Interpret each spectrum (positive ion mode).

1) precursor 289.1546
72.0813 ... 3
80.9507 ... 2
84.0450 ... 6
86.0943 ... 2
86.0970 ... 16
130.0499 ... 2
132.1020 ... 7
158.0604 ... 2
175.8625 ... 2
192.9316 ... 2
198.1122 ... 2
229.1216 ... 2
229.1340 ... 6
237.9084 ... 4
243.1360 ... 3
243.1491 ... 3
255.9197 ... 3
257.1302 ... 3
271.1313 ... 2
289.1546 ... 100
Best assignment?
C16H21N2O3+; most likely C16H20N2O3 as [M+H]+. No structure assigned. RT = 232 s.
Peak formulas, by exact mass: m/z 72.0813 C4H10N+; m/z 84.0450 C4H6NO+; m/z 86.0970 C5H12N+; m/z 130.0499 C5H8NO3+ loss of C11H13N; m/z 132.1020 C6H14NO2+ loss of C10H7NO; m/z 158.0604 C10H8NO+ loss of C6H13NO2; m/z 198.1122 C10H16NO3+ loss of C6H5N; m/z 229.1340 C14H17N2O+ loss of C2H4O2; m/z 243.1491 C15H19N2O+ loss of CH2O2; m/z 289.1546 precursor

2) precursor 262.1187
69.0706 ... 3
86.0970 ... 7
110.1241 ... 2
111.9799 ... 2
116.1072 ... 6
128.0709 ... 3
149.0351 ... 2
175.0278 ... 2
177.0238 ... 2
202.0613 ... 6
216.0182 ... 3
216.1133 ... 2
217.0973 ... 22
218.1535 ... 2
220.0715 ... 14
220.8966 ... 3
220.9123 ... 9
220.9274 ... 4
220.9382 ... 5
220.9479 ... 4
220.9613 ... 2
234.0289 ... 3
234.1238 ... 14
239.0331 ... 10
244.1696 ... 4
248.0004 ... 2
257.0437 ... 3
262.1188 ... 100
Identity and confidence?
Tentatively Imazapyr, CC(C)C1(C)NC(c2ncccc2C(=O)O)=NC1=O (C13H15N3O3, [M+H]+). Class: Carboxylic acids and derivatives. RT = 232 s.
Possible structures for C13H15N3O3 [M+H]+ (probability): Imazapyr, CC(C)C1(C)NC(c2ncccc2C(=O)O)=NC1=O (57%); 5-isopropyl-5-methyl-2-(2-nitrophenyl)-1H-imidazol-4-one, CC(C)C1(C)NC(c2ccccc2[N+](=O)[O-])=NC1=O (4%); something else (39%)
Peak formulas, by exact mass: m/z 69.0706 C5H9+ loss of C8H7N3O3; m/z 86.0970 C5H12N+ loss of C8H4N2O3; m/z 128.0709 C6H10NO2+ loss of C7H6N2O; m/z 149.0351 C7H5N2O2+ loss of C6H11NO; m/z 202.0613 C10H8N3O2+ loss of C3H8O; m/z 216.1133 C12H14N3O+ loss of CH2O2; m/z 217.0973 C12H13N2O2+ loss of CH3NO; m/z 220.0715 C10H10N3O3+ loss of C3H6; m/z 234.1238 C12H16N3O2+ loss of CO; m/z 262.1188 precursor

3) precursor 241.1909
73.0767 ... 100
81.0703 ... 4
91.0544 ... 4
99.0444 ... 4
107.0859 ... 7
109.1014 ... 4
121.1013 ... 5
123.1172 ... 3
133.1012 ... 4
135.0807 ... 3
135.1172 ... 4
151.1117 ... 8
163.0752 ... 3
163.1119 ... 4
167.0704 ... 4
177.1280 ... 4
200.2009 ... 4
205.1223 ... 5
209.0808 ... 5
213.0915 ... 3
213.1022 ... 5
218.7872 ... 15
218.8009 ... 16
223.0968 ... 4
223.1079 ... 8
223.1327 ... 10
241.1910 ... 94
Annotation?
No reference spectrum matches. Candidate ion formulas, none certain: C13H25N2O2+ (score 0.21, explains 53%). RT = 240 s

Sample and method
Organism listed for the study: Synechococcus and Environmental
Mass spectrometer: Q-Exactive HF
Preparation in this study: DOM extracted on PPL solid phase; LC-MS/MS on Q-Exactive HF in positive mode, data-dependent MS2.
Method: Q-Exactive HF, positive mode, MS2
Study: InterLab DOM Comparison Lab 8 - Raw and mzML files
Tags: InterLab DOM Samples
Repository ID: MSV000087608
